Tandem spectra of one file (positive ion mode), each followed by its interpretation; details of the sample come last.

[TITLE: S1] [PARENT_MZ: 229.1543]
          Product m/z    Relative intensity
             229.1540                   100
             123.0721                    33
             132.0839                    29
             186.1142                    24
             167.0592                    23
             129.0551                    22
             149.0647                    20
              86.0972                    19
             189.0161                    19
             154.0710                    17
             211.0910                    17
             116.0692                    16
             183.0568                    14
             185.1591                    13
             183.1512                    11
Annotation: The ion is C11H21N2O3+. A better scan would help confirm this. tR 64 s.

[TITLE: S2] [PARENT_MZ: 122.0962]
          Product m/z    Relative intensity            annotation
             105.0696                   100    C8H9+ (NH3 lost)
             122.0968                    70           precursor
             104.8869                    11
             105.0992                    11
             106.0719                     7
             106.0568                     7
              84.9957                     6
              97.0952                     6
             106.9775                     6
             105.0318                     3
Annotation: The ion is C8H12N+. A better scan would help confirm this. Estimated probability 0.97. tR 55 s.

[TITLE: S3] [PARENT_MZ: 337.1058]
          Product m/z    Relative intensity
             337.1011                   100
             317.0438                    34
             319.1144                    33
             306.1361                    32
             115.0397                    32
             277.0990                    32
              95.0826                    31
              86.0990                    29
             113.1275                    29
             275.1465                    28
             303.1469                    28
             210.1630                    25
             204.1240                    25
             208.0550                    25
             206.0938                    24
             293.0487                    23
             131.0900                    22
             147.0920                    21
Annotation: The ion is C18H18NaO5+. Another ion of the same compound would help confirm this. Much of the strong signal is not assigned to this ion. tR 66 s.

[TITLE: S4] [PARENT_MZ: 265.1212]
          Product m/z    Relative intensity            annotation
             162.0215                   100 C5H8NO3S+ (C5H13NO lost)
             248.0966                    94 C10H18NO4S+ (NH3 lost)
             265.1210                    50           precursor
             116.0181                    33 C4H6NOS+ (C6H15NO3 lost)
             249.1544                    23
             145.0701                    22 C7H13OS+ (C3H8N2O3 lost)
             144.0133                    21 C5H6NO2S+ (C5H15NO2 lost)
             188.0752                    19 C8H14NO2S+ (C2H7NO2 lost)
             131.0011                    19
             123.0984                    17
             122.0963                    16 C8H12N+ (C2H9NO4S lost)
             129.9184                    16
             139.0486                    15 C6H7N2O2+ (C4H14O2S lost)
             143.9927                    13
             164.0840                    13
             250.0963                    13
             203.1237                    13 C9H19N2OS+ (CH2O3 lost)
             219.0355                    13
Annotation: Tentative composition C10H21N2O4S+. A better scan would help confirm this. Estimated probability 0.75. tR 55 s.

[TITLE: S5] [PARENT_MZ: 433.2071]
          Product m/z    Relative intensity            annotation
             205.0968                   100         C11H13N2O2+
             188.0707                    89          C11H10NO2+
             229.1178                    16         C10H17N2O4+
             189.0765                    14
             230.1536                    14           C15H20NO+
             227.0781                    13
             159.0892                    12
             160.0859                    11
             171.0623                     9
             228.1128                     9
             290.0599                     9
             206.1004                     9
             227.1601                     9
             230.1325                     9
             285.0653                     9
             205.0482                     8            C11H9O4+
             225.1209                     8         C11H17N2O3+
             243.0580                     8
Annotation: Tentative composition C26H29N2O4+. A better scan would help confirm this. Estimated probability 0.59. tR 79 s.

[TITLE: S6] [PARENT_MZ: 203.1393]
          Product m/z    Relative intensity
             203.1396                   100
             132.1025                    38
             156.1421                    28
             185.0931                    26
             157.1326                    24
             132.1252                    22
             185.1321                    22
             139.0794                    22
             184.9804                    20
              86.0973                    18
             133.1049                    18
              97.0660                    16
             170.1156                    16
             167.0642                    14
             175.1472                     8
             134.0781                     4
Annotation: Ion C9H19N2O3+, likely [M+H]+ of C9H18N2O3; structure open. tR 49 s.

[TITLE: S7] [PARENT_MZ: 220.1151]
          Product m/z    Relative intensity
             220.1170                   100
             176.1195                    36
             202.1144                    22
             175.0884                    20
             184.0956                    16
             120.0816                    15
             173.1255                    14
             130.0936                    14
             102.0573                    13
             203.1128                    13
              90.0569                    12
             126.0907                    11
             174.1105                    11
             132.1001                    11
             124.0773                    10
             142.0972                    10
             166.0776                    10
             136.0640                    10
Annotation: The ion is C9H18NO5+. A better scan would help confirm this. tR 47 s.

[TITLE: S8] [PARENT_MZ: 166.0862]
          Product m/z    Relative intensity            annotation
             120.0815                   100 C8H10N+ (CH2O2 lost)
             166.0864                    84           precursor
             120.0631                    19
             131.0036                    18
             149.0600                    16  C9H9O2+ (NH3 lost)
             147.9872                    14
             121.0852                    12
             131.0332                     8
Annotation: [M+H]+ of C9H11NO2; best candidate, uncertain: Phenylalanine, NC(Cc1ccccc1)C(=O)O. Estimated probability 0.53. tR 48 s.
Possible structures for C9H11NO2 [M+H]+ (probability): Phenylalanine, NC(Cc1ccccc1)C(=O)O: 0.53; something else: 0.47

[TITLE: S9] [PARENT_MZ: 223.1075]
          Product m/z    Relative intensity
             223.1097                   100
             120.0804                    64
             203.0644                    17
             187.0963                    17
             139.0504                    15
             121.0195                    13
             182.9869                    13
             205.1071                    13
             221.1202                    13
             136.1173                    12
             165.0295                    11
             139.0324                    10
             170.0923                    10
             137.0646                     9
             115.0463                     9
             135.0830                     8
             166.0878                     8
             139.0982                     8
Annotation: Tentative composition C11H15N2O3+. tR 48 s.

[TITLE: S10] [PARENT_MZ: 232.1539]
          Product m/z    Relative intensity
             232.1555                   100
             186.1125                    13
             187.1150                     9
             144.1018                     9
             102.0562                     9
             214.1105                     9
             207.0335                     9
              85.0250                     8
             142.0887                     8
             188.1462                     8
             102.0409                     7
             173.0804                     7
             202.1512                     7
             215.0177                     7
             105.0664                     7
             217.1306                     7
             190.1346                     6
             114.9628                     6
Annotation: Tentative composition C11H22NO4+. A better scan would help confirm this. tR 51 s.

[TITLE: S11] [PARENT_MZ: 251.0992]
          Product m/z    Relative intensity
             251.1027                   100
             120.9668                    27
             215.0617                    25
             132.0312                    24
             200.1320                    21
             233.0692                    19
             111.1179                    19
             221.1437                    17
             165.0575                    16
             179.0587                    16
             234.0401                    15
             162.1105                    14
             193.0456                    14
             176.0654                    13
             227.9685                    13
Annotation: Tentative composition C10H16N2NaO4+. Another ion of the same compound would help confirm this. tR 79 s.

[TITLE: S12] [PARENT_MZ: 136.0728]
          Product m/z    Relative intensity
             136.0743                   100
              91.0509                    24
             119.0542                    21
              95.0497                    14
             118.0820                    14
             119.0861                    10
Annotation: Tentative composition C6H11NNaO+. tR 82 s.

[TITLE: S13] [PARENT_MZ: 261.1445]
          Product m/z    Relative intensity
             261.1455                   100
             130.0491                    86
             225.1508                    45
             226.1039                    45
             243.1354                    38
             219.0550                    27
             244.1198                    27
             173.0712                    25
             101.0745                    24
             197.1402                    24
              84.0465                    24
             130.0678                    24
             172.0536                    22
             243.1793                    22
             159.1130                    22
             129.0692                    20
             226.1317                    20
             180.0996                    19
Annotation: The ion is C11H21N2O5+. tR 58 s.

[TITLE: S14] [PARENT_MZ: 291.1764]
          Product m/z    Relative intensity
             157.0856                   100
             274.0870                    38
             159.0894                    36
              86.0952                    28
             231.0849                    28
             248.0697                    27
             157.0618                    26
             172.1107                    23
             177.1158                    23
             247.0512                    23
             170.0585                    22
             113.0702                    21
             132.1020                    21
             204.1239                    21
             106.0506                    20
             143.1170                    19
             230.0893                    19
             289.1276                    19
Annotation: By mass alone: 86.0952 C5H12N+. Possible markers: 86.0952 (leucine or isoleucine immonium). tR 54 s.

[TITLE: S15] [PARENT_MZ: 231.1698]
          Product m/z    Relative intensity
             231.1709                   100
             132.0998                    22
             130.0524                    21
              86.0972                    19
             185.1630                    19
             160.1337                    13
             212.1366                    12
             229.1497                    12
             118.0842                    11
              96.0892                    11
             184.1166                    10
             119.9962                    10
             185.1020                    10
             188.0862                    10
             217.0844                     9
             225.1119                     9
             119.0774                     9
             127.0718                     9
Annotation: Tentative composition C11H23N2O3+. tR 75 s.

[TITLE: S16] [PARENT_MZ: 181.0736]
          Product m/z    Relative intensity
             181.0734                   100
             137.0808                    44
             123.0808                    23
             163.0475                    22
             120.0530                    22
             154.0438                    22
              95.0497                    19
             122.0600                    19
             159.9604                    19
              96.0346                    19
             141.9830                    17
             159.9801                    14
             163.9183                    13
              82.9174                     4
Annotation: Tentative composition C7H9N4O2+. A better scan would help confirm this. tR 56 s.

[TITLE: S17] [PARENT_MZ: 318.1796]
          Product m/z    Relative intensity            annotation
             188.0704                   100 C11H10NO2+ (C6H14N2O lost)
             205.0972                    99 C11H13N2O2+ (C6H11NO lost)
             146.0593                    32 C9H8NO+ (C8H16N2O2 lost)
             157.0827                    25
             206.0989                    19
             189.0755                    16
             184.1036                    10
             316.1261                    10
             188.0043                     9
             316.2131                     9
             150.0729                     8
             132.1044                     8
             213.1094                     8
             206.9907                     8
             206.0692                     7
             207.9804                     7
             159.0394                     7
             268.0902                     7
Annotation: Ion C17H24N3O3+, likely [M+H]+ of C17H23N3O3; structure open. Estimated probability 0.83. tR 82 s.
Possible structures for C17H23N3O3 [M+H]+ (probability): H-ile-trp-oh, CCC(C)C(N)C(=O)NC(Cc1c[nH]c2ccccc12)C(=O)O: 0.16; 2-(6-aminohexanoylamino)-3-(1H-indol-3-yl)propanoic acid, NCCCCCC(=O)NC(Cc1c[nH]c2ccccc12)C(=O)O (in silico): 0.05; Leu-Trp, CC(C)CC(N)C(=O)NC(Cc1c[nH]c2ccccc12)C(=O)O: 0.04; something else: 0.75

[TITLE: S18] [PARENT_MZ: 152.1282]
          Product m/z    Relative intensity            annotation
             135.1029                   100 C6H15O3+ (NH3 lost)
             117.0906                    54 C6H13O2+ (H2O + NH3 lost)
             152.1267                    26           precursor
              77.0621                    23
              91.0541                    20
             136.1031                    14
              96.9952                    10
             136.8966                     7
             107.0889                     5
              86.0953                     3
Annotation: Ion C6H18NO3+, likely [M+NH4]+ of C6H14O3; structure open. Estimated probability 0.78. tR 57 s.
Possible structures for C6H14O3 [M+NH4]+ (probability): 1,1'-oxydi-2-propanol, CC(O)COCC(C)O: 0.17; poly(propylene glycol) macromolecule, CC(O)COC(C)CO: 0.12; 3-(3-hydroxypropoxy)propan-1-ol, OCCCOCCCO: 0.07; something else: 0.64

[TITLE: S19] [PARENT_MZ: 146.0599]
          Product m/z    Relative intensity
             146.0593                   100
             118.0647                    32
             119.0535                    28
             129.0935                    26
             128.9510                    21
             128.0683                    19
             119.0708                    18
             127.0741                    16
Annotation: Tentative composition C9H8NO+. May be an in-source fragment. tR 75 s.

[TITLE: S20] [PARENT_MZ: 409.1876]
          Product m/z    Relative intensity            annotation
             205.0984                   100         C11H13N2O2+
             188.0706                    99          C11H10NO2+
             146.0606                    18             C9H8NO+
             189.0721                    18
             251.1029                    18 C12H15N2O4+ (C10H10N2 lost)
             206.0854                    15
             225.1082                    15
             262.1565                    15
             407.2469                    14
             333.1108                    12
             229.1207                    12
             321.0458                    12
             170.0637                    11
             209.0301                    11           C7H5N4O4+
             306.3769                    11
             214.1196                    11 C9H16N3O3+ (C13H9NO lost)
             249.1376                    10
             207.1055                    10
Annotation: Tentative composition C22H25N4O4+. A better scan would help confirm this. Estimated probability 0.84. tR 78 s.

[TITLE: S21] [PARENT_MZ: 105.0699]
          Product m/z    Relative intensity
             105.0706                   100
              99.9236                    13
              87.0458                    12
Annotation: The ion is C8H9+. A better scan would help confirm this. tR 53 s.

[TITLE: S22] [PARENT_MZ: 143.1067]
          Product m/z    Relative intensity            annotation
             143.1069                   100           precursor
             125.0961                    39  C8H13O+ (H2O lost)
             107.0861                    14 C8H11+ (2 H2O lost)
              97.1014                     7 C7H13+ (CH2O2 lost)
              85.0672                     5
             126.1002                     4
              83.0898                     3
              81.0709                     3 C6H9+ (C2H6O2 lost)
              98.0987                     3
              88.9496                     2
              90.0593                     2
             115.0420                     2
             126.0615                     2
             108.0887                     2
              84.1077                     2
             127.0722                     2
             107.1364                     2
Annotation: Ion C8H15O2+, likely [M+H]+ of C8H14O2; structure open. A better scan would help confirm this. Estimated probability 0.92. tR 87 s.
Possible structures for C8H14O2 [M+H]+ (probability): gamma-Octanolactone, CCCCC1CCC(=O)O1: 0.07; octane-2,7-dione, CC(=O)CCCCC(C)=O: 0.04; 2,2,5,5-tetramethyloxolan-3-one, CC1(C)CC(=O)C(C)(C)O1: 0.03; 9-oxabicyclo[3.3.1]nonan-2-ol, OC1CCC2CCCC1O2: 0.03; something else: 0.83

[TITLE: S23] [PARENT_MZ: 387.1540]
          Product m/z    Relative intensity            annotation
             205.0976                   100 C11H13N2O2+ (C9H10O4 lost)
             188.0716                    67 C11H10NO2+ (C9H13NO4 lost)
             189.0754                    18
             206.1020                    13
             183.0956                     9          C5H15N2O5+
             159.0947                     9
             205.0488                     8 C11H9O4+ (C9H14N2O2 lost)
             144.0813                     7            C10H10N+
             146.0618                     7             C9H8NO+
             385.2658                     6
             298.1438                     6 C18H20NO3+ (C2H3NO3 lost)
             152.1171                     6
             316.1617                     6
             175.0048                     6
             227.1275                     6 C12H19O4+ (C8H4N2O2 lost)
              86.0972                     5             C5H12N+
             147.0656                     5            C6H11O4+
             351.0655                     5
Annotation: Tentative composition C20H23N2O6+. A better scan would help confirm this. Estimated probability 0.71. tR 78 s.

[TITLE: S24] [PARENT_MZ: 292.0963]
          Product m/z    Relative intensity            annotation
             292.0982                   100           precursor
             248.0701                    73 C16H10NO2+ (C2H4O lost)
             157.0869                    30
             248.1064                    17 C17H14NO+ (CO2 lost)
             274.0862                    15 C18H12NO2+ (H2O lost)
             275.1053                    15
             202.0708                    14
             220.1115                    13 C16H14N+ (C2O3 lost)
             144.0217                    11
             132.0806                    11
             112.0774                    10
             249.0811                    10
             126.0929                    10
             212.0876                    10
             230.0982                    10 C17H12N+ (CH2O3 lost)
              78.0319                     9
             159.0948                     9
             201.0432                     9
Annotation: Tentative composition C18H14NO3+. Estimated probability 0.61. tR 48 s.
Possible structures for C18H13NO3 [M+H]+ (probability): O=C1c2ccccc2-c2c1c1ccccc1c(=O)n2CCO: 0.19; something else: 0.81

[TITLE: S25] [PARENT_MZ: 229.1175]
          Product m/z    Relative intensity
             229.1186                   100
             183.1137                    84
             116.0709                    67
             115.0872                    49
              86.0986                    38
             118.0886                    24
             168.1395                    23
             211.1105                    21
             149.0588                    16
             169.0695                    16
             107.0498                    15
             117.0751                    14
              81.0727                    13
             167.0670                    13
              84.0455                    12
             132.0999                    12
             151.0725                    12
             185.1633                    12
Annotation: Ion C10H17N2O4+, likely [M+H]+ of C10H16N2O4; structure open. tR 77 s.

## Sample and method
Organism or sample type: Homo sapiens
Instrument: maXis
Sample: time: Week 9; method: reverse phase C18, positive ESI, Maxis Impact II; clinical group: healthy; material: skin swab, armpit
Data set: Lululemon clothes study
Keywords: clothes, beauty
